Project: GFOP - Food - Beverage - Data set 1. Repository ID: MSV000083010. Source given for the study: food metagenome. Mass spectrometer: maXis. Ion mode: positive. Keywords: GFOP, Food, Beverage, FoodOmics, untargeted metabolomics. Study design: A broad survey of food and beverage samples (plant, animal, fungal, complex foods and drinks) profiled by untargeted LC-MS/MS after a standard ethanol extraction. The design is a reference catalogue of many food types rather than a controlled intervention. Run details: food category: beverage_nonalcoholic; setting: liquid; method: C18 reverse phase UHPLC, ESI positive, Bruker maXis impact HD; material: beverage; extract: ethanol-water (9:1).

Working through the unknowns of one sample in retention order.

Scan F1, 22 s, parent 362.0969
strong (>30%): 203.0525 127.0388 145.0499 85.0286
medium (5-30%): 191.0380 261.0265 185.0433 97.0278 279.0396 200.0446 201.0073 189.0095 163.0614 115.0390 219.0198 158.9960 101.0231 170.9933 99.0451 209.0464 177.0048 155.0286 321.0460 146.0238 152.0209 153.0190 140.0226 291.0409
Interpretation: Neutral losses: C6H10O5 to 200.0446. Small ions: 115.0390 C5H7O3+, 101.0231 C4H5O3+, 99.0451 C5H7O2+, 85.0286 C4H5O2+.

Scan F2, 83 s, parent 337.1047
strong (>30%): 147.0440 [C9H7O2+] 337.1047 [C18H18NaO5+ (precursor)]
medium (5-30%): 139.0399 [C7H7O3+] 119.0492 [C8H7O+] 149.0124
weak (<5%): 130.9978 [C4H3O5+]
Interpretation: Likely Diethylene glycol dibenzoate, O=C(OCCOCCOC(=O)c1ccccc1)c1ccccc1 (C18H18O5, [M+Na]+). This ion alone may not settle the call. Confidence 0.77.

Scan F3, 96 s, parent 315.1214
strong (>30%): 149.0594 [C9H9O2+] 105.0335 [C7H5O+]
medium (5-30%): 150.0644
weak (<5%): 131.0018 167.0216
Interpretation: [M+H]+ of C18H18O5; probably Diethylene glycol dibenzoate, O=C(OCCOCCOC(=O)c1ccccc1)c1ccccc1 or a near isomer. Confidence 0.89.
Chance of each structure for C18H18O5 [M+H]+: Diethylene glycol dibenzoate, O=C(OCCOCCOC(=O)c1ccccc1)c1ccccc1 (0.42); something else (0.58)

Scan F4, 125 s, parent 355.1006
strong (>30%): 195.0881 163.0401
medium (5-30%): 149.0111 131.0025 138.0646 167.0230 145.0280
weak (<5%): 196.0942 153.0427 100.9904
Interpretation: Ion formula C16H19O9+; adduct and structure open. This scan alone may not settle the call.

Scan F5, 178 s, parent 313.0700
strong (>30%): 149.0585 [C9H9O2+] 105.0331 [C7H5O+]
medium (5-30%): 149.0122 131.0015
weak (<5%): 150.0629
Interpretation: Likely epicatechin, Oc1cc(O)c2c(c1)OC(c1ccc(O)c(O)c1)C(O)C2 (C15H14O6, [M+Na]+). Likely class: Flavonoids. This ion alone may not settle the call. Confidence 0.77.

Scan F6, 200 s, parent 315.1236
strong (>30%): 149.0591 [C9H9O2+] 105.0336 [C7H5O+]
medium (5-30%): 139.0387 [C7H7O3+] 263.0040 150.0633 149.0122 163.0362
weak (<5%): 244.9990 140.0430 153.0215 226.9830 201.0069
Interpretation: [M+H]+ of C18H18O5; probably Diethylene glycol dibenzoate, O=C(OCCOCCOC(=O)c1ccccc1)c1ccccc1 or a near isomer. Confidence 0.85.
Chance of each structure for C18H18O5 [M+H]+: Diethylene glycol dibenzoate, O=C(OCCOCCOC(=O)c1ccccc1)c1ccccc1 (0.40); something else (0.60)

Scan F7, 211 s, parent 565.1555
strong (>30%): 379.0814 409.0923 391.0819 427.1022 [C22H19O9+] 325.0708 [C18H13O6+] 337.0707 [C19H13O6+] 511.1236 [C26H23O11+ (3 H2O lost)] 349.0702
medium (5-30%): 529.1343 [C26H25O12+ (2 H2O lost)] 295.0600 [C17H11O5+] 355.0811 [C19H15O7+] 410.0939 380.0857 481.1136 [C25H21O10+ (CH8O4 lost)] 493.1120 [C26H21O10+ (H8O4 lost)] 397.0923 [C21H17O8+] 433.0919 [C24H17O8+] 445.1010 307.0609 [C18H11O5+] 428.1063 451.1033 [C24H19O9+] 361.0704 457.1113 [C23H21O10+] 475.1047 499.1207 [C25H23O11+ (CH6O3 lost)] 439.1021 [C23H19O9+] 463.1035 [C25H19O9+] 469.1132 [C24H21O10+ (C2H8O4 lost)]
Interpretation: Ion formula C26H29O14+; adduct and structure open. Likely class: Flavonoids. Confidence 1.00.

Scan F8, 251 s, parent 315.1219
strong (>30%): 149.0590 [C9H9O2+] 105.0336 [C7H5O+]
medium (5-30%): 150.0611
weak (<5%): 149.0155 131.0021
Interpretation: [M+H]+ of C18H18O5; probably Diethylene glycol dibenzoate, O=C(OCCOCCOC(=O)c1ccccc1)c1ccccc1 or a near isomer. Confidence 0.89.
Chance of each structure for C18H18O5 [M+H]+: Diethylene glycol dibenzoate, O=C(OCCOCCOC(=O)c1ccccc1)c1ccccc1 (0.42); something else (0.58)

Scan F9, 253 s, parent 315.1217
strong (>30%): 149.0595 [C9H9O2+ (piece *CCOC(=O)c1ccccc1)]
medium (5-30%): 105.0318 150.0621 149.0119
weak (<5%): 106.0366
Interpretation: Likely Diethylene glycol dibenzoate, O=C(OCCOCCOC(=O)c1ccccc1)c1ccccc1 (C18H18O5, [M+H]+). This scan alone may not settle the call. Confidence 0.77.
Chance of each structure for C18H18O5 [M+H]+: Diethylene glycol dibenzoate, O=C(OCCOCCOC(=O)c1ccccc1)c1ccccc1 (0.77); something else (0.23)

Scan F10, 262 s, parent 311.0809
strong (>30%): 156.0764 [C6H10N3O2+ (piece *Nc1cc(OC)nc(OC)n1)] 156.0111 [C6H6NO2S+ (piece *S(=O)(=O)c1ccc(N)cc1)] 108.0440 [C6H6NO+]
medium (5-30%): 92.0494 [C6H6N+ (piece *c1ccc(N)cc1)] 311.0810 [C12H15N4O4S+ (precursor)] 154.0609 [C6H8N3O2+ (piece *Nc1cc(OC)nc(OC)n1)] 245.1031 [C12H13N4O2+ (H2O2S lost)] 218.0228 [C6H8N3O4S+ (piece *S(=O)(=O)Nc1cc(OC)nc(OC)n1)] 155.0683 173.0580 157.0787
weak (<5%): 230.0793 141.0526 127.0499 [C5H7N2O2+]
Interpretation: Likely Sulfadimethoxine, COc1cc(NS(=O)(=O)c2ccc(N)cc2)nc(OC)n1 (C12H14N4O4S, [M+H]+). Likely class: Benzene and substituted derivatives. Confidence 0.79.
Chance of each structure for C12H14N4O4S [M+H]+: Sulfadimethoxine, COc1cc(NS(=O)(=O)c2ccc(N)cc2)nc(OC)n1 (0.79); sulphamoprine, COc1cc(OC)nc(NS(=O)(=O)c2ccc(N)cc2)n1 (0.09); Sulfadoxine, COc1ncnc(NS(=O)(=O)c2ccc(N)cc2)c1OC (0.05); something else (0.07)

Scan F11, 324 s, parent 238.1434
strong (>30%): 178.1222 [C11H16NO+ (C2H4O2 lost)]
medium (5-30%): 136.1116 [C9H14N+] 148.0759 [C9H10NO+ (C4H10O2 lost)] 238.1440 [C13H20NO3+ (precursor)] 179.1250 150.1283 [C10H16N+ (C3H4O3 lost)] 119.0854 [C9H11+] 109.0641 [C7H9O+]
weak (<5%): 137.1098 149.0130 109.1030
Interpretation: C13H20NO3+; most likely C13H19NO3 as [M+H]+. No structure assigned. Confidence 0.88.

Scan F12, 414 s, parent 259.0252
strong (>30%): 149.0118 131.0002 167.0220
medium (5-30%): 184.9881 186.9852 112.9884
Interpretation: Likely metal adduct ion. Confidence 0.82.

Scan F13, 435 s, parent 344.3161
strong (>30%): 284.2948 [C18H38NO+ (C2H4O2 lost)] 254.2832 [C17H36N+ (C3H6O3 lost)]
medium (5-30%): 266.2835 [C18H36N+ (C2H6O3 lost)] 285.2990 105.0338 255.2865 240.2700 [C16H34N+] 163.0757 95.0857 [C7H11+]
weak (<5%): 267.2852 81.0703
Interpretation: Tentatively the lipid Cer 20:0;O2 (C20H41NO3, [M+H]+). Confidence 0.62.

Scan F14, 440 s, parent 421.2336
strong (>30%): 149.0125 131.0014 167.0234 421.2281 [C18H39NaO7P+ (precursor)]
medium (5-30%): 365.1077 419.1775 221.0560 321.1442 [C12H27NaO6P+] 98.9766 353.9580 146.9802 [C2H5NaO4P+]
Interpretation: Likely Tri(butoxyethyl)phosphate, CCCCOCCOP(=O)(OCCOCCCC)OCCOCCCC (C18H39O7P, [M+Na]+). Confidence 0.84.
Chance of each structure for C18H39O7P [M+Na]+: Tri(butoxyethyl)phosphate, CCCCOCCOP(=O)(OCCOCCCC)OCCOCCCC (0.84); something else (0.16)

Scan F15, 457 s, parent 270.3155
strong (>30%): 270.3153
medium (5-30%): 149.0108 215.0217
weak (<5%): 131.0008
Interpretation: Ion formula probably C18H40N+.

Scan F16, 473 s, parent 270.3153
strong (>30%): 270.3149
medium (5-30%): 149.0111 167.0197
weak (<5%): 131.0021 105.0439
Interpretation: Ion formula C18H40N+; adduct and structure open.

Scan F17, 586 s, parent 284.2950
strong (>30%): 284.2947 [C18H38NO+ (precursor)]
medium (5-30%): 266.2846 [C18H36N+ (H2O lost)] 84.0804 [C5H10N+]
weak (<5%): 267.2886 70.0648 [C4H8N+] 201.0385 97.1000 [C7H13+] 83.0858 [C6H11+] 115.9622 130.9986 81.0657 95.0864 [C7H11+] 219.0499 228.8950 112.1118 [C7H14N+] 116.9794
Interpretation: C18H38NO+; most likely C18H37NO as [M+H]+. No structure assigned. Confidence 0.86.

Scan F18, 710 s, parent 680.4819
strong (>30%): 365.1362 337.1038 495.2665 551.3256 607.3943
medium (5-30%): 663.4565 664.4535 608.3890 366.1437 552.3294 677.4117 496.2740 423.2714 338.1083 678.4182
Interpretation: Ion formula probably C42H67NO4P+. This scan alone may not settle the call.

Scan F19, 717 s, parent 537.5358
strong (>30%): 282.2784 [C18H36NO+]
medium (5-30%): 283.2824 299.3069 [C18H39N2O+] 281.2957 [C18H37N2+] 300.3112
weak (<5%): 537.5344 [C34H69N2O2+ (precursor)] 284.2867
Interpretation: [M+H]+ of C34H68N2O2; a weak lead is N-[2-(hexadecanoylamino)ethyl]hexadecanamide, CCCCCCCCCCCCCCCC(=O)NCCNC(=O)CCCCCCCCCCCCCCC or something close to it. Likely class: Fatty Acyls. Confidence 0.68.
Chance of each structure for C34H68N2O2 [M+H]+: N-[2-(hexadecanoylamino)ethyl]hexadecanamide, CCCCCCCCCCCCCCCC(=O)NCCNC(=O)CCCCCCCCCCCCCCC (0.68); something else (0.32)
